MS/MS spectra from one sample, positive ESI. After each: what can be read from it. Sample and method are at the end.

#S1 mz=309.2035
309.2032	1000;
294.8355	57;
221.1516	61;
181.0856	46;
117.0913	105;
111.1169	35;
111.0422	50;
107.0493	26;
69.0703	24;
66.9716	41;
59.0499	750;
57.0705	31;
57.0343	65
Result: [M+Na]+ of C16H30O4; best candidate, uncertain: 2,2,4-Trimethyl-1,3-pentadienol diisobutyrate, CC(C)C(=O)OCC(C)(C)C(OC(=O)C(C)C)C(C)C. RT 23.8 min.
Annotated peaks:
- 57.0343: C3H5O+
- 57.0705: C4H9+
- 59.0499: C3H7O+
- 111.0422: C4H8NaO2+
- 111.1169: C8H15+
- 117.0913: C6H13O2+
- 221.1516: C12H22NaO2+ loss of C4H8O2
- 309.2032: precursor
Candidates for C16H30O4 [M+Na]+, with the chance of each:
- 0.52 2,2,4-Trimethyl-1,3-pentadienol diisobutyrate, CC(C)C(=O)OCC(C)(C)C(OC(=O)C(C)C)C(C)C
- 0.48 something else

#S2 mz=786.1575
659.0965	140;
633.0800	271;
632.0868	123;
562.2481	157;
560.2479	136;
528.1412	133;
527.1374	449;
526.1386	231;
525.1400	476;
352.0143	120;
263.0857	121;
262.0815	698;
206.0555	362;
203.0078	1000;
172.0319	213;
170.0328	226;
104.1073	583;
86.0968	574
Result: Small ions: 104.1073 C5H14NO+, 86.0968 C5H12N+. No confident formula. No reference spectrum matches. RT 23.7 min.

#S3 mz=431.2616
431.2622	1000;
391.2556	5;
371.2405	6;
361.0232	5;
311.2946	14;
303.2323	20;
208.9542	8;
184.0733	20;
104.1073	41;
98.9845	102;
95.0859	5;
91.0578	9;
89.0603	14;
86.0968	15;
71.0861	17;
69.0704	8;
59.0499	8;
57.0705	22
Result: Small ions: 104.1073 C5H14NO+, 95.0859 C7H11+, 89.0603 C4H9O2+, 86.0968 C5H12N+, 71.0861 C5H11+, 69.0704 C5H9+, 59.0499 C3H7O+, 57.0705 C4H9+. No confident formula. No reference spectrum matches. RT 23.9 min.

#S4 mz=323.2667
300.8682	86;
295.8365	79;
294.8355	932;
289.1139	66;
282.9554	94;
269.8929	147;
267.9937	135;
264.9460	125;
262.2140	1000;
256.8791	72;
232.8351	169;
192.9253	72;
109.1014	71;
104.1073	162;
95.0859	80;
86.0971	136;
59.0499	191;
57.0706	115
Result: Small ions: 109.1014 C8H13+, 104.1073 C5H14NO+, 95.0859 C7H11+, 86.0971 C5H12N+. No confident formula. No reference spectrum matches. RT 24.1 min.

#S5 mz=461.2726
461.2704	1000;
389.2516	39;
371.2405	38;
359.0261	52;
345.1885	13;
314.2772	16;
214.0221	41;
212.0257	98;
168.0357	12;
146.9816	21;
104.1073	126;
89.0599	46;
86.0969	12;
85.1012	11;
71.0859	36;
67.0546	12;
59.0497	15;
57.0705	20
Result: Small ions: 104.1073 C5H14NO+, 89.0599 C4H9O2+, 86.0969 C5H12N+, 85.1012 C6H13+, 71.0859 C5H11+, 67.0546 C5H7+, 59.0497 C3H7O+, 57.0705 C4H9+. No confident formula. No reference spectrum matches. RT 23.8 min.

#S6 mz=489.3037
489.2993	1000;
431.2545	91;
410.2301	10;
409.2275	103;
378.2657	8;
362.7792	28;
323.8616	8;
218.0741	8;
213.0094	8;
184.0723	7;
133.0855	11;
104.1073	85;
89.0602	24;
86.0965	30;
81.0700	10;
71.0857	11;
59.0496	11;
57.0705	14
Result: Small ions: 104.1073 C5H14NO+, 89.0602 C4H9O2+, 86.0965 C5H12N+, 81.0700 C6H9+, 71.0857 C5H11+, 59.0496 C3H7O+, 57.0705 C4H9+. No confident formula. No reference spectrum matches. RT 23.8 min.

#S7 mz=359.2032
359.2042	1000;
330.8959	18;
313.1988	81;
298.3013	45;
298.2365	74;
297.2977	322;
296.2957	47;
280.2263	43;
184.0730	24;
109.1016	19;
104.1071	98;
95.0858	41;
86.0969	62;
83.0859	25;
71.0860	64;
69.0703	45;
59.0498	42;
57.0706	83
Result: Neutral losses: CH2O2 to 313.1988. Small ions: 109.1016 C8H13+, 104.1071 C5H14NO+, 95.0858 C7H11+, 86.0969 C5H12N+, 83.0859 C6H11+, 71.0860 C5H11+, 69.0703 C5H9+, 59.0498 C3H7O+, 57.0706 C4H9+. No confident formula. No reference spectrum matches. RT 23.8 min.

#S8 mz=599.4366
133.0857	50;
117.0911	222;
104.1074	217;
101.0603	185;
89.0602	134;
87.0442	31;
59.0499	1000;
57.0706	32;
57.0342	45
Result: Tentatively CC(O)COC(C)COC(C)COC(C)COC(C)COCC(C)OCC(C)OCC(C)OCC(C)OCC(C)O or a related isomer (C30H62O11, [M+H]+). Likely class: Organooxygen compounds. RT 24.1 min.
Annotated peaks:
- 57.0342: C3H5O+
- 59.0499: C3H7O+
- 89.0602: C4H9O2+
- 101.0603: C5H9O2+
- 117.0911: C6H13O2+
- 133.0857: C6H13O3+
Candidates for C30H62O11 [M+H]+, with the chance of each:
- 0.30 PPG (10), CC(O)COC(C)COC(C)COC(C)COC(C)COC(C)COC(C)COC(C)COC(C)COC(C)CO
- 0.13 CC(O)COC(C)COC(C)COC(C)COC(C)COCC(C)OCC(C)OCC(C)OCC(C)OCC(C)O
- 0.57 something else

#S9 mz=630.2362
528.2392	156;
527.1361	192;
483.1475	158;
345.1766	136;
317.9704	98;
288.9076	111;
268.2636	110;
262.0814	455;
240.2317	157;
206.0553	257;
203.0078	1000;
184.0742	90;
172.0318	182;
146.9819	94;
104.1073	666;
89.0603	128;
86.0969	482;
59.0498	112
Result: Small ions: 104.1073 C5H14NO+, 89.0603 C4H9O2+, 86.0969 C5H12N+, 59.0498 C3H7O+. No confident formula. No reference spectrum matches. RT 23.8 min.

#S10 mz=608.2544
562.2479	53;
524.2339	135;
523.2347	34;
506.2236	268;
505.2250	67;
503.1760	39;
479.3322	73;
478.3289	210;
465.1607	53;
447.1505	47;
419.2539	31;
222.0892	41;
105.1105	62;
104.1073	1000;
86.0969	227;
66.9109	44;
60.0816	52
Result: Small ions: 104.1073 C5H14NO+, 86.0969 C5H12N+. No confident formula. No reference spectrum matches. RT 23.9 min.

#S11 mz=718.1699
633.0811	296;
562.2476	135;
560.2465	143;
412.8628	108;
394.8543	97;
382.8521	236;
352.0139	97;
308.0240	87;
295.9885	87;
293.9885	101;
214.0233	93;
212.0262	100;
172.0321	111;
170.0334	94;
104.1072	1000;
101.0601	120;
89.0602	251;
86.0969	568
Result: Small ions: 104.1072 C5H14NO+, 101.0601 C5H9O2+, 89.0602 C4H9O2+, 86.0969 C5H12N+. No confident formula. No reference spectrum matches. RT 23.7 min.

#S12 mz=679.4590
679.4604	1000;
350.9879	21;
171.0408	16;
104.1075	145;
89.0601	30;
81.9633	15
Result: Tentative composition C33H68NaO12+. This ion alone may not settle the call. RT 24.0 min.

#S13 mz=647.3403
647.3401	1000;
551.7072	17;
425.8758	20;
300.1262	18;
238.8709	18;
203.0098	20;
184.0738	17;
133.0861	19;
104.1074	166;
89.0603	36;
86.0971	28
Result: Small ions: 133.0861 C6H13O3+, 104.1074 C5H14NO+, 89.0603 C4H9O2+, 86.0971 C5H12N+. No confident formula. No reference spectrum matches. RT 23.8 min.

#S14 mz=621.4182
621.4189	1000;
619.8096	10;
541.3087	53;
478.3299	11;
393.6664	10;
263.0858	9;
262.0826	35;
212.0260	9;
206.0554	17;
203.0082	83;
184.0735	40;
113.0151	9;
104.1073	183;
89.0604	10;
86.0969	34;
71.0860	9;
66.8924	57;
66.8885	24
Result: Small ions: 104.1073 C5H14NO+, 89.0604 C4H9O2+, 86.0969 C5H12N+. No confident formula. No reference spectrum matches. RT 23.8 min.

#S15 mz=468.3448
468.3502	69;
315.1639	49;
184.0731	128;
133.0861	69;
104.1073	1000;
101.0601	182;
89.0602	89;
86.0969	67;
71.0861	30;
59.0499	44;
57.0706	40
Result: Likely the lipid LPC O-15:0 (C23H50NO6P, [M+H]+). RT 24.0 min.
Annotated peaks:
- 59.0499: C3H7O+
- 86.0969: C5H12N+
- 101.0601: C5H9O2+
- 104.1073: C5H14NO+
- 184.0731: C5H15NO4P+
- 468.3502: precursor

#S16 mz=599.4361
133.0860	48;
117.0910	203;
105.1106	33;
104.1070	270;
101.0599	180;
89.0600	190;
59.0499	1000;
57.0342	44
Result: Tentatively CC(O)COC(C)COC(C)COC(C)COC(C)COCC(C)OCC(C)OCC(C)OCC(C)OCC(C)O or a related isomer (C30H62O11, [M+H]+). Likely class: Organooxygen compounds. RT 23.6 min.
Annotated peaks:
- 57.0342: C3H5O+
- 59.0499: C3H7O+
- 89.0600: C4H9O2+
- 101.0599: C5H9O2+
- 117.0910: C6H13O2+
- 133.0860: C6H13O3+
Candidates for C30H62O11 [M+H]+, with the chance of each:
- 0.30 PPG (10), CC(O)COC(C)COC(C)COC(C)COC(C)COC(C)COC(C)COC(C)COC(C)COC(C)CO
- 0.09 CC(O)COC(C)COC(C)COC(C)COC(C)COCC(C)OCC(C)OCC(C)OCC(C)OCC(C)O
- 0.61 something else

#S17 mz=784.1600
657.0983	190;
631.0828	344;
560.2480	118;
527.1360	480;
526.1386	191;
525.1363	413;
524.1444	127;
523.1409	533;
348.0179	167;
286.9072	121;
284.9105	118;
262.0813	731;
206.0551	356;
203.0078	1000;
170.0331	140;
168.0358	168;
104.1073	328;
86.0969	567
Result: Small ions: 104.1073 C5H14NO+, 86.0969 C5H12N+. No confident formula. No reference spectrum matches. RT 23.7 min.

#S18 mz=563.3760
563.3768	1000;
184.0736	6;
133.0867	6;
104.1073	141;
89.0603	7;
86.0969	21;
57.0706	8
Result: Small ions: 104.1073 C5H14NO+, 86.0969 C5H12N+, 57.0706 C4H9+. No confident formula. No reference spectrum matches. RT 23.7 min.

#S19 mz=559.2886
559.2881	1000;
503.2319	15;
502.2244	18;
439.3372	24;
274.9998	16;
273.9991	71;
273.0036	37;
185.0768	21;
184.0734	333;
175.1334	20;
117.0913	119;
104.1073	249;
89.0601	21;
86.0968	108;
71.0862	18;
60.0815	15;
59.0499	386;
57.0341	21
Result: Small ions: 117.0913 C6H13O2+, 104.1073 C5H14NO+, 89.0601 C4H9O2+, 86.0968 C5H12N+, 57.0341 C3H5O+. No confident formula. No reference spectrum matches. RT 24.1 min.

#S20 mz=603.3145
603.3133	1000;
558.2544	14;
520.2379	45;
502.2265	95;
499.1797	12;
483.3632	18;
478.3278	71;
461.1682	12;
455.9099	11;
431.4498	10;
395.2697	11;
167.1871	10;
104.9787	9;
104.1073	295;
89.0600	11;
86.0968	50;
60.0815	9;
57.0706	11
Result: Small ions: 104.1073 C5H14NO+, 86.0968 C5H12N+. No confident formula. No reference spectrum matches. RT 23.6 min.

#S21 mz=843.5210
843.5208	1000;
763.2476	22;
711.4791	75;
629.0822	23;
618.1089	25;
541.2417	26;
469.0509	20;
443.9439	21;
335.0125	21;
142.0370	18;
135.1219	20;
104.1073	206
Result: C43H75N2O14+; most likely C43H74N2O14 as [M+H]+. No structure assigned. RT 24.0 min.
Annotated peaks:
- 104.1073: C5H14NO+
- 541.2417: C25H37N2O11+
- 843.5208: precursor
Candidates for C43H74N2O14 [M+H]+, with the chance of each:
- 0.15 Spiramycin, COC1C(O)CC(=O)OC(C)CC=CC=CC(OC2CCC(N(C)C)C(C)O2)C(C)CC(CC=O)C1OC1OC(C)C(OC2CC(C)(O)C(O)C(C)O2)C(N(C)C)C1O
- 0.85 something else

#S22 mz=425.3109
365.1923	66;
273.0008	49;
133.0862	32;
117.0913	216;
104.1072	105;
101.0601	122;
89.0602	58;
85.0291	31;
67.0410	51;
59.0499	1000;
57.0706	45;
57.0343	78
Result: [M+H]+ of C21H44O8; best candidate, uncertain: PPG (7), CC(O)COC(C)COC(C)COC(C)COC(C)COC(C)COC(C)CO. RT 23.8 min.
Annotated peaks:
- 57.0343: C3H5O+
- 57.0706: C4H9+
- 59.0499: C3H7O+
- 89.0602: C4H9O2+
- 101.0601: C5H9O2+
- 117.0913: C6H13O2+
Candidates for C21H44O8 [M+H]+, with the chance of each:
- 0.70 PPG (7), CC(O)COC(C)COC(C)COC(C)COC(C)COC(C)COC(C)CO
- 0.30 something else

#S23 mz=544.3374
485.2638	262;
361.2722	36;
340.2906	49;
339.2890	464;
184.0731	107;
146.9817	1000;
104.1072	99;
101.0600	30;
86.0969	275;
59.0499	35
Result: Likely the lipid LPC 18:1 (C26H52NO7P, [M+Na]+). RT 24.0 min.
Annotated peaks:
- 86.0969: C5H12N+
- 104.1072: C5H14NO+
- 146.9817: C2H5NaO4P+
- 339.2890: C19H40NaO3+
- 485.2638: C23H43NaO7P+ loss of C3H9N

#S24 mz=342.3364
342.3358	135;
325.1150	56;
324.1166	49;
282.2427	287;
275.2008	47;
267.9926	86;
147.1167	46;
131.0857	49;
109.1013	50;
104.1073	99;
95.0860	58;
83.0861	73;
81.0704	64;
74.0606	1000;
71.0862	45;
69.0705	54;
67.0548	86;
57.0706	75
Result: C21H44NO2+; most likely C21H43NO2 as [M+H]+. No structure assigned. RT 24.0 min.
Annotated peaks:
- 57.0706: C4H9+
- 67.0548: C5H7+
- 69.0705: C5H9+
- 71.0862: C5H11+
- 74.0606: C3H8NO+
- 81.0704: C6H9+
- 83.0861: C6H11+
- 95.0860: C7H11+
- 104.1073: C5H14NO+
- 109.1013: C8H13+
- 147.1167: C11H15+
- 342.3358: precursor

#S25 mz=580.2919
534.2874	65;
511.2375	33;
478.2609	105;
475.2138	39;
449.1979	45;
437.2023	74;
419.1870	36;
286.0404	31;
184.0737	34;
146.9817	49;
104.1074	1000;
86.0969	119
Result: Small ions: 104.1074 C5H14NO+, 86.0969 C5H12N+. No confident formula. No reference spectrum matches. RT 23.8 min.

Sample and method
Source: Bathymodiolus childressi
Mass spectrometer: Q Exactive
Preparation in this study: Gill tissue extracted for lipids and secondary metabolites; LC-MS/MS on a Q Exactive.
Material: gill tissue
Study: Bathymodiolus comp
